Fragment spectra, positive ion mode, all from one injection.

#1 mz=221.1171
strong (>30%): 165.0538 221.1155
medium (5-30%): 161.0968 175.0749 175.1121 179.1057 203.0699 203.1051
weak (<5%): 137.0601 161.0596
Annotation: Mass differences fit H2O to 203.1051, C2H2O to 179.1057, C2H6O to 175.0749, C4H8 to 165.0538. Ion C13H17O3+, likely [M+H]+ of C13H16O3; structure open. tR 0.3 min.

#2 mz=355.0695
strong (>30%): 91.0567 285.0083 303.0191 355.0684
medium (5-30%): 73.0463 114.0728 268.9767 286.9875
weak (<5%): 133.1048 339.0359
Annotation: Reads as siloxane background ion. A better scan would help confirm this. tR 0.5 min.

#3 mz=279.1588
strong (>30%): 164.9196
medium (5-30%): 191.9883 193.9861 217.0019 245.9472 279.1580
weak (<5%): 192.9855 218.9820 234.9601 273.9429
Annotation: Ion formula C16H23O4+; adduct and structure open. A better scan would help confirm this. Much of the strong signal is not assigned to this ion. tR 0.6 min.

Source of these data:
Source given for the study: environmental samples
MS platform: LTQ Orbitrap Elite
Study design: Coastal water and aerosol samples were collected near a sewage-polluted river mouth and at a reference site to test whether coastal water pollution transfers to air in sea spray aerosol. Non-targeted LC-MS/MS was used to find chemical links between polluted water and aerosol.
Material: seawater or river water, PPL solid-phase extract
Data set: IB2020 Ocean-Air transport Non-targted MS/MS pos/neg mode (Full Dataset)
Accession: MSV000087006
